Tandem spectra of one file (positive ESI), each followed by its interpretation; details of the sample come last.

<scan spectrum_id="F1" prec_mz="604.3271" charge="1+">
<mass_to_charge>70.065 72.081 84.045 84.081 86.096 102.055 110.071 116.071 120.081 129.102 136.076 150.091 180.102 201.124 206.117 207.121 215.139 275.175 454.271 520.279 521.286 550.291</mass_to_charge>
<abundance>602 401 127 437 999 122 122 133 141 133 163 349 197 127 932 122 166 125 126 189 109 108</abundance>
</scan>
Small ions: 116.071 C5H10NO2+, 102.055 C4H8NO2+, 86.096 C5H12N+, 84.081 C5H10N+, 84.045 C4H6NO+, 72.081 C4H10N+, 70.065 C4H8N+. Possible markers: 86.096 (leucine or isoleucine immonium), 84.081 (lysine or pipecolate immonium), 70.065 (proline immonium). Elutes at 2.2 min.

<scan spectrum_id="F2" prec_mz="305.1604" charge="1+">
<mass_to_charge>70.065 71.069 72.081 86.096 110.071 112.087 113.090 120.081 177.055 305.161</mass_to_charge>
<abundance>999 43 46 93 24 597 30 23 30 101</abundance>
<annotation>"C4H8N+" "" "C4H10N+" "C5H12N+" "" "C5H10N3+ (C10H11NO3 lost)" "" "" "" "C15H21N4O3+ (precursor)"</annotation>
</scan>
Best ion formula, uncertain: C15H21N4O3+. Estimated probability 0.54. Elutes at 2.3 min.
Candidates for C15H20N4O3 [M+H]+, with the chance of each: COc1cc(C=CC(=O)NC2CCCN2C(=N)N)ccc1O (in silico) 13% | something else 87%

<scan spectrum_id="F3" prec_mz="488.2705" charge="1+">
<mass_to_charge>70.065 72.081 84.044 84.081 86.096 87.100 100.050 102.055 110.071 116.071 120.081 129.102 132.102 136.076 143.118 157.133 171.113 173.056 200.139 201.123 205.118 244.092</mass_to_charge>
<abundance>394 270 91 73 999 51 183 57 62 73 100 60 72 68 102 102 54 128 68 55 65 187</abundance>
<annotation>"C4H8N+" "C4H10N+" "C4H6NO+" "C5H10N+" "C5H12N+" "" "C3H6N3O+" "" "C5H8N3+" "C5H10NO2+" "" "C6H13N2O+" "C6H14NO2+" "C8H10NO+" "C7H15N2O+" "C8H17N2O+" "C8H15N2O2+" "C6H9N2O4+" "C9H18N3O2+" "C9H17N2O3+" "C8H17N2O4+" "C9H14N3O5+"</annotation>
</scan>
Best ion formula, uncertain: C21H38N5O8+. Estimated probability 0.61. Elutes at 2.3 min.

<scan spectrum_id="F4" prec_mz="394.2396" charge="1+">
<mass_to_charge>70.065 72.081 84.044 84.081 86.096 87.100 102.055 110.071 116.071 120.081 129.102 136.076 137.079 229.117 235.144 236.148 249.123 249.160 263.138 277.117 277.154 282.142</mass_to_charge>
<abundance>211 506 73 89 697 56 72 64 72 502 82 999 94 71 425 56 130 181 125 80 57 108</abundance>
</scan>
Small ions: 116.071 C5H10NO2+, 102.055 C4H8NO2+, 86.096 C5H12N+, 84.081 C5H10N+, 84.044 C4H6NO+, 72.081 C4H10N+, 70.065 C4H8N+. Possible markers: 86.096 (leucine or isoleucine immonium), 70.065 (proline immonium). Elutes at 2.3 min.

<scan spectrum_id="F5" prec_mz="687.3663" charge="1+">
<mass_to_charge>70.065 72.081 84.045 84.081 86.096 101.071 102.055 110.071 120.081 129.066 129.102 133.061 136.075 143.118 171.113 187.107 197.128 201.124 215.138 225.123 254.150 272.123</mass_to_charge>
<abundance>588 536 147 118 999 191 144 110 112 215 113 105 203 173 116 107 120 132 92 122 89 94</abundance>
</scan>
Small ions: 129.066 C5H9N2O2+, 110.071 C5H8N3+, 102.055 C4H8NO2+, 101.071 C4H9N2O+, 86.096 C5H12N+, 84.081 C5H10N+, 84.045 C4H6NO+, 72.081 C4H10N+, 70.065 C4H8N+. Possible markers: 86.096 (leucine or isoleucine immonium), 70.065 (proline immonium). Elutes at 2.3 min.

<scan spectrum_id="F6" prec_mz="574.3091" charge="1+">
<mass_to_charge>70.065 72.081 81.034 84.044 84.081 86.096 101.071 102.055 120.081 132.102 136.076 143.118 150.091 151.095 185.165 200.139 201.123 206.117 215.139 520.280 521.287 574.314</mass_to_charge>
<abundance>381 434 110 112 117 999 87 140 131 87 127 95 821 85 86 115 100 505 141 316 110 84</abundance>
<annotation>"C4H8N+" "C4H10N+" "C5H5O+" "C4H6NO+" "C5H10N+" "C5H12N+" "C4H9N2O+" "C4H8NO2+" "" "C6H14NO2+" "C8H10NO+" "C7H15N2O+" "C9H12NO+" "" "C10H21N2O+" "C9H18N3O2+" "C9H17N2O3+" "C12H16NO2+" "C10H19N2O3+" "" "C25H39N5O7+•" "C25H44N5O10+ (precursor)"</annotation>
</scan>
Best ion formula, uncertain: C25H44N5O10+. This ion alone may not settle the call. Estimated probability 0.53. Elutes at 2.3 min.

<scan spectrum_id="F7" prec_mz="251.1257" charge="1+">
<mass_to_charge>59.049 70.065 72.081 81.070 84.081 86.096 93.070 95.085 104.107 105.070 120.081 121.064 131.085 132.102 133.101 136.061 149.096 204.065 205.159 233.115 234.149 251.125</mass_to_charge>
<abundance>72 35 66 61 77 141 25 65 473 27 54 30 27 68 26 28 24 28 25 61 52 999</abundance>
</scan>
Precursor loses H2O to 233.115. Small ions: 133.101 C10H13+, 131.085 C10H11+, 105.070 C8H9+, 104.107 C5H14NO+, 95.085 C7H11+, 93.070 C7H9+, 86.096 C5H12N+, 84.081 C5H10N+, 81.070 C6H9+, 72.081 C4H10N+, 70.065 C4H8N+, 59.049 C3H7O+. Possible markers: 104.107 (choline), 86.096 (leucine or isoleucine immonium), 84.081 (lysine or pipecolate immonium). Elutes at 2.3 min.

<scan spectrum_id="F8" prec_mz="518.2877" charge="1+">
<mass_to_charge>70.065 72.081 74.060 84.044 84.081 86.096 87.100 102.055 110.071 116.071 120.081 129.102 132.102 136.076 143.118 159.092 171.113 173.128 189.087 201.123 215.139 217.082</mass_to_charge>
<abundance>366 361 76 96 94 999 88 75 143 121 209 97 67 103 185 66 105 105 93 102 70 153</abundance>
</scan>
Small ions: 159.092 C10H11N2+, 143.118 C7H15N2O+, 132.102 C6H14NO2+, 129.102 C6H13N2O+, 116.071 C5H10NO2+, 110.071 C5H8N3+, 102.055 C4H8NO2+, 86.096 C5H12N+, 84.081 C5H10N+, 84.044 C4H6NO+, 74.060 C3H8NO+, 72.081 C4H10N+, 70.065 C4H8N+. Possible markers: 86.096 (leucine or isoleucine immonium), 70.065 (proline immonium). Elutes at 2.3 min.

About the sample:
Source: Mus musculus
Mass spectrometer: Q Exactive
Strain: C57BL/6N
Material: feces
Method: C18 UHPLC, Q Exactive, positive mode
Project: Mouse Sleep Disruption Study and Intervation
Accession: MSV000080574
